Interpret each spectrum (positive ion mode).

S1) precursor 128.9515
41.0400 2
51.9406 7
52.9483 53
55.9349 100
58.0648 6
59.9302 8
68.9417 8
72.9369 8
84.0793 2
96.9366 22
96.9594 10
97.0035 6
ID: Reads as inorganic or metal-containing ion.

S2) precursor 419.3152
43.0545 21 C3H7+
57.0703 34 C4H9+
64.9778 3
71.0865 100
85.1014 53 C6H13+
90.9750 6
100.1119 9
108.0428 8
149.0222 88 C8H5O3+
163.0569 8
215.1338 6
274.0209 8
283.7998 6
292.8230 10
296.8250 4
325.8090 4
334.9174 7
340.8430 5
ID: Ion formula probably C26H43O4+. The call may need more than this one scan.

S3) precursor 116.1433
43.0549 100 C3H7+ (C4H11N lost)
45.0345 16
46.0656 70 C2H8N+ (C5H10 lost)
51.9406 11
53.0389 6
55.9350 62
57.0327 7
57.9355 15
59.9289 9
60.0440 9
67.9368 18
67.9580 2
72.0559 8
72.0793 14
74.9282 9
74.9379 10
75.9243 9
98.0960 4
ID: Likely formula C7H17N ([M+H]+, ion C7H18N+). Likely class: Organonitrogen compounds.
Possible structures for C7H17N [M+H]+ (probability): 0.10 N,N-dimethylpentan-1-amine, CCCCCN(C)C; 0.90 something else

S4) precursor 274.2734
43.0543 16 C3H7+
62.0594 3 C2H8NO+
70.0662 3
88.0757 44 C4H10NO+
97.0641 7 C6H9O+
102.0902 7 C5H12NO+
106.0872 13
138.8706 5
149.0225 1
156.9761 3
166.8744 6
172.8611 1
230.2435 9
256.2589 8
274.2726 100 precursor
ID: [M+H]+ of C16H35NO2; a weak lead is Lauryldiethanolamine, CCCCCCCCCCCCN(CCO)CCO or something close to it.
Possible structures (probability): 0.30 Palmitic acid, CCCCCCCCCCCCCCCC(=O)O as [M+NH4]+; 0.30 Lauryldiethanolamine, CCCCCCCCCCCCN(CCO)CCO as [M+H]+; 0.40 something else

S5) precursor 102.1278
41.0387 7 C3H5+ (C3H11N lost)
44.0496 9 C2H6N+ (C4H10 lost)
46.0292 3
46.0655 65 C2H8N+ (C4H8 lost)
57.0697 7 C4H9+ (C2H7N lost)
58.0653 100 C3H8N+ (C3H8 lost)
72.0806 8 C4H10N+ (C2H6 lost)
72.9374 3
74.0967 38 C4H12N+ (C2H4 lost)
102.1282 40 precursor
ID: Likely Triethylamine, CCN(CC)CC (C6H15N, [M+H]+). Likely class: Organonitrogen compounds.
Possible structures for C6H15N [M+H]+ (probability): 0.80 Triethylamine, CCN(CC)CC; 0.20 something else

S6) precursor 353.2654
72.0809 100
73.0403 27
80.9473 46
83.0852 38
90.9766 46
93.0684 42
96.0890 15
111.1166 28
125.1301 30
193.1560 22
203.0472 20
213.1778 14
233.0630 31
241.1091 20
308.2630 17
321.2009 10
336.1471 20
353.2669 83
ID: Low-mass fragments fit 111.1166 C8H15+, 83.0852 C6H11+, 73.0403 C2H5N2O+, 72.0809 C4H10N+.

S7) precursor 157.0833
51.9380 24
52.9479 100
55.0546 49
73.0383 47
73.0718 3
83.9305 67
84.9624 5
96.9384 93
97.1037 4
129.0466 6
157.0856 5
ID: Reads as inorganic or metal-containing ion.

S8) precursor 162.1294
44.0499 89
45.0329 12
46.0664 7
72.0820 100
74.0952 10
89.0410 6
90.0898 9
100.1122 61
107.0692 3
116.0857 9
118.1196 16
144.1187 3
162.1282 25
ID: Low-mass fragments fit 100.1122 C6H14N+, 74.0952 C4H12N+, 44.0499 C2H6N+.

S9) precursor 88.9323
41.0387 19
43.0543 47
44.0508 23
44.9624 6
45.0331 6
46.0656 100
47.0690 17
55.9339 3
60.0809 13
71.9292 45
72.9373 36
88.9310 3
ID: Probably not a sample metabolite as such: iron adduct ion, FeHO2+.

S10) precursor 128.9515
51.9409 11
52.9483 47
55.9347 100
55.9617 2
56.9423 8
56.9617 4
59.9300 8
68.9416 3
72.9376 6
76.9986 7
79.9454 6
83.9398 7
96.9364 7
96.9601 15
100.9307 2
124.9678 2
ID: Reads as inorganic or metal-containing ion.

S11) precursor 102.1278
41.0386 6 C3H5+ (C3H11N lost)
44.0500 8 C2H6N+ (C4H10 lost)
45.0340 3
46.0293 3
46.0654 38 C2H8N+ (C4H8 lost)
58.0657 100 C3H8N+ (C3H8 lost)
72.0811 19 C4H10N+ (C2H6 lost)
74.0970 54 C4H12N+ (C2H4 lost)
102.1274 43 precursor
ID: Likely Triethylamine, CCN(CC)CC (C6H15N, [M+H]+). Likely class: Organonitrogen compounds.
Possible structures for C6H15N [M+H]+ (probability): 0.80 Triethylamine, CCN(CC)CC; 0.20 something else

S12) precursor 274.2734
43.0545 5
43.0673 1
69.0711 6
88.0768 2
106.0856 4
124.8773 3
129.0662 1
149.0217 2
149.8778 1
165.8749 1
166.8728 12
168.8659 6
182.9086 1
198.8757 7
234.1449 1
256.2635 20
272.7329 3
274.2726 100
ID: Ion formula C16H36NO2+; adduct and structure open.

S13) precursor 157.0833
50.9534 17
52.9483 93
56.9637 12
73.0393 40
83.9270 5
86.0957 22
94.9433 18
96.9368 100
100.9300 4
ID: Reads as inorganic or metal-containing ion.

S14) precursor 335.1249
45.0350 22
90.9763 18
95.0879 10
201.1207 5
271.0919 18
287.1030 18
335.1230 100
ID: Ion formula probably C19H20NaO4+.

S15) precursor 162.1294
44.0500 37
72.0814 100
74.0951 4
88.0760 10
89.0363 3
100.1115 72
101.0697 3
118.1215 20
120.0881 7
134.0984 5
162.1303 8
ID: Low-mass fragments fit 100.1115 C6H14N+, 44.0500 C2H6N+.

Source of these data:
Organism: Homo sapiens
MS platform: 6545 Q-TOF LC/MS
Study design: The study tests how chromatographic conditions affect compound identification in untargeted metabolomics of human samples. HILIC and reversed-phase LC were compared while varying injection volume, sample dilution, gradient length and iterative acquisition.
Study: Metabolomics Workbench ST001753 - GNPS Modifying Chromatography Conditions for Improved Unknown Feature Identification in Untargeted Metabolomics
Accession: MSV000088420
